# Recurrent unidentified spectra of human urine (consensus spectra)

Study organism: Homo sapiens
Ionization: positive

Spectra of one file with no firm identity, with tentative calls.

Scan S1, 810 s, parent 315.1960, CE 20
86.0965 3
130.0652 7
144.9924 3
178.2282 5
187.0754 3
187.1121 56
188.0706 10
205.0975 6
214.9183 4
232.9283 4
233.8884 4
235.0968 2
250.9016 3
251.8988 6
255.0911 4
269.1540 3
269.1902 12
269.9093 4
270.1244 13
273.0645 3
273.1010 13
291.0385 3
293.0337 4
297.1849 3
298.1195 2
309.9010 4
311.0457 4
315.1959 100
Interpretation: Tentatively CC(C)c1ccc2c(c1)C(=O)CC1C(C)(C(=O)O)CCCC21C or a related isomer (C20H26O3, [M+H]+).
Candidates for C20H26O3 [M+H]+, with the chance of each: CC(C)c1ccc2c(c1)C(=O)CC1C(C)(C(=O)O)CCCC21C: 0.40; CCc1c(C)ccc2c1C(=O)CC1C(C)(C(=O)O)CCCC21C: 0.05; other: 0.55
Assigned peaks: 187.0754: C12H11O2+; 187.1121: C13H15O+; 269.1540: C18H21O2+ loss of C2H6O; 269.1902: C19H25O+ loss of CH2O2; 297.1849: C20H25O2+ loss of H2O; 315.1959: C20H27O3+ precursor

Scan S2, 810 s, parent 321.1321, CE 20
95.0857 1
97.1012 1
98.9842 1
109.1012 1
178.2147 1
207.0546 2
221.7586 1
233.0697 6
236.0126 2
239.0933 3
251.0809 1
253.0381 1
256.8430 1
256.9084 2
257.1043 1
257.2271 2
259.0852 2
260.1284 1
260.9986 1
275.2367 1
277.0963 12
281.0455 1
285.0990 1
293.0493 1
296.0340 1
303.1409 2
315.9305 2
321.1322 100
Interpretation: Tentative composition C12H26KO7+. Another ion of the same compound would help confirm this.

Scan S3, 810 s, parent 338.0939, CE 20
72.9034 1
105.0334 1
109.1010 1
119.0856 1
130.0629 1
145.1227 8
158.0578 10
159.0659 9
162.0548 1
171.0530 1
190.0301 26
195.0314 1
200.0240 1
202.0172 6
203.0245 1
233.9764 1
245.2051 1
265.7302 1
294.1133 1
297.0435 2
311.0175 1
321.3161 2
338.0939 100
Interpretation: [M+Na]+ of C16H17N3O2S; best candidate, uncertain: Omeprazole 4-desmethylthioether, COc1ccc2nc(SCc3[nH]cc(C)c(=O)c3C)[nH]c2c1. Class: Benzimidazoles.
Candidates for C16H17N3O2S [M+Na]+, with the chance of each: Omeprazole 4-desmethylthioether, COc1ccc2nc(SCc3[nH]cc(C)c(=O)c3C)[nH]c2c1: 0.66; other: 0.34
Assigned peaks: 105.0334: C7H5O+; 109.1010: C8H13+; 119.0856: C9H11+; 130.0629: C7H9NNa+; 158.0578: C8H9NNaO+; 159.0659: C8H10NNaO+•; 162.0548: C9H8NO2+; 171.0530: C8H8N2NaO+; 190.0301: C8H9NNaOS+; 202.0172: C8H7N2NaOS+•; 203.0245: C8H8N2NaOS+; 338.0939: C16H17N3NaO2S+ precursor

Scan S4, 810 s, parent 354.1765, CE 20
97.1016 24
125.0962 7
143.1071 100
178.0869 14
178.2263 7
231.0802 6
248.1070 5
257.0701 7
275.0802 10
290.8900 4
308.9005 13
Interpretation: Ion C14H28NO9+, likely [M+NH4]+ of C14H24O9; structure open. A better scan would help confirm this.
Assigned peaks: 97.1016: C7H13+; 125.0962: C8H13O+; 143.1071: C8H15O2+; 178.0869: C10H12NO2+

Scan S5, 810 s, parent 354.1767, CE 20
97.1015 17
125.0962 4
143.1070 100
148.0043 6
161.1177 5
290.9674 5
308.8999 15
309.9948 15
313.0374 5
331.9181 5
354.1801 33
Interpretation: Ion C14H28NO9+, likely [M+NH4]+ of C14H24O9; structure open. A better scan would help confirm this.
Assigned peaks: 97.1015: C7H13+; 125.0962: C8H13O+; 143.1070: C8H15O2+; 161.1177: C8H17O3+; 354.1801: C14H28NO9+ precursor

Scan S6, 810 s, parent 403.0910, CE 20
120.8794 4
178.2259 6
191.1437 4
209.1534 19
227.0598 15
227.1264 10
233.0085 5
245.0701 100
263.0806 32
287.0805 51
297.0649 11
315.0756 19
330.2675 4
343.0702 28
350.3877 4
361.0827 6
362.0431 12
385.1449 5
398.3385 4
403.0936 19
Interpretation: Mass differences fit C2H4O2 to 343.0702, C6H8O6 to 227.0598.

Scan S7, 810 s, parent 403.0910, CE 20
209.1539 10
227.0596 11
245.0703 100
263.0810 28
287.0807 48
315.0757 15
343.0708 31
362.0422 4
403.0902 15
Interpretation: Mass differences fit C2H4O2 to 343.0708, C6H8O6 to 227.0596.

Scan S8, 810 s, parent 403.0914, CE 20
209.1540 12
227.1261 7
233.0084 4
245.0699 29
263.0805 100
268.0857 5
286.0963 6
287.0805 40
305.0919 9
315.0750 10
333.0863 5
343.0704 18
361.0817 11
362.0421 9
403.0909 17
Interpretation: Mass differences fit C2H2O to 361.0817, C2H4O2 to 343.0704.

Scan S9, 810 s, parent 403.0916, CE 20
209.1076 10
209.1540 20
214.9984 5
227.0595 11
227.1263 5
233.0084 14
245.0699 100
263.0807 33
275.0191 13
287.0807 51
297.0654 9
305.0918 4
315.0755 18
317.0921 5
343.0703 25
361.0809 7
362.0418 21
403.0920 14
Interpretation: Mass differences fit C2H4O2 to 343.0703, C6H8O6 to 227.0595.

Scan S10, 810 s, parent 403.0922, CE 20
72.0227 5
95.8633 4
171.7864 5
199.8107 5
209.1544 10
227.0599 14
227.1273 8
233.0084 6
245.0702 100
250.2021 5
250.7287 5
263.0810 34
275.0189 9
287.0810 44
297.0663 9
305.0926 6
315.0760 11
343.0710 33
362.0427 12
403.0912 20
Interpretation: Mass differences fit C2H4O2 to 343.0710, C6H8O6 to 227.0599. Tentative formulas, best first: C13H25O10P2+ (66% of fragment height); C14H19N4O8S+ (70% of fragment height); C18H21NaO7P+ (70% of fragment height).

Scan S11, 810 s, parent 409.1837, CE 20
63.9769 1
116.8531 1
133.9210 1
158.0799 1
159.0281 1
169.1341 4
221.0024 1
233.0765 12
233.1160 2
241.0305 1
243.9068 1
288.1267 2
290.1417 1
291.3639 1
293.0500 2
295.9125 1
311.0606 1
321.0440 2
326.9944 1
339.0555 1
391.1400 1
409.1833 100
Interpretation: Tentative composition C16H34KO9+. Another ion of the same compound would help confirm this.

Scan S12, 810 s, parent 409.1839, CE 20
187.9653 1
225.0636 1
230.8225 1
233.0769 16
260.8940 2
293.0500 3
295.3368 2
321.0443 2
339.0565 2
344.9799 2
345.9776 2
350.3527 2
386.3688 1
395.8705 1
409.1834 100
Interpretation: Composition C16H34KO9+; not identified further. Another ion of the same compound would help confirm this.

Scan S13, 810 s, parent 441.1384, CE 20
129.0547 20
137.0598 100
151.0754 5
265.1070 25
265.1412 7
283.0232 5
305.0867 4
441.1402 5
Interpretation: Mass differences fit C6H8O6 to 265.1070. Low-mass fragments fit 129.0547 C6H9O3+.

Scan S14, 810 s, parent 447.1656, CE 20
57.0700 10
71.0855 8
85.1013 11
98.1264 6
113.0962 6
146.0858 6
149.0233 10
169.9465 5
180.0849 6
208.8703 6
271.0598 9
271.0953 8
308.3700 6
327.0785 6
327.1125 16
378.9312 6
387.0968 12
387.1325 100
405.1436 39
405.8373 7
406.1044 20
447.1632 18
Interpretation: Low-mass fragments fit 149.0233 C8H5O3+, 113.0962 C7H13O+, 85.1013 C6H13+, 71.0855 C5H11+, 57.0700 C4H9+.

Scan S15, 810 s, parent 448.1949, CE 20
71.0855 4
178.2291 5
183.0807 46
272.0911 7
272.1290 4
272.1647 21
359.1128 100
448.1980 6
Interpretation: Tentative formulas, best first: C21H31NNaO8+ (62% of fragment height).

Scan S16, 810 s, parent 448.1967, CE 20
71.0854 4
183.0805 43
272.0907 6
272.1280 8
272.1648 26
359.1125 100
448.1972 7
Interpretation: Tentative composition C23H30NO8+.
Assigned peaks: 71.0854: C5H11+; 183.0805: C13H11O+; 272.1280: C16H18NO3+; 272.1648: C17H22NO2+; 359.1125: C19H19O7+ loss of C4H11NO; 448.1972: C23H30NO8+ precursor

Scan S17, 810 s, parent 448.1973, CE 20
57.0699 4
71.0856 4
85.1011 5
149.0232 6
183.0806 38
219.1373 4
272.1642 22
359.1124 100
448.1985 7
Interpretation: Tentative composition C23H30NO8+.
Assigned peaks: 57.0699: C4H9+; 71.0856: C5H11+; 85.1011: C6H13+; 149.0232: C8H5O3+; 183.0806: C13H11O+; 272.1642: C17H22NO2+; 359.1124: C19H19O7+ loss of C4H11NO; 448.1985: C23H30NO8+ precursor

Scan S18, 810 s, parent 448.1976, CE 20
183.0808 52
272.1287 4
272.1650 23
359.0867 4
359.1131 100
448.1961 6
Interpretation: Tentative composition C23H30NO8+.
Assigned peaks: 183.0808: C13H11O+; 272.1287: C16H18NO3+; 272.1650: C17H22NO2+; 359.1131: C19H19O7+ loss of C4H11NO; 448.1961: C23H30NO8+ precursor

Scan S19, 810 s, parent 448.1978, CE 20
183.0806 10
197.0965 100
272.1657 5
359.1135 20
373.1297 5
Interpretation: Tentative composition C23H30NO8+.
Assigned peaks: 183.0806: C13H11O+; 197.0965: C14H13O+; 272.1657: C17H22NO2+; 359.1135: C19H19O7+ loss of C4H11NO; 373.1297: C20H21O7+ loss of C3H9NO
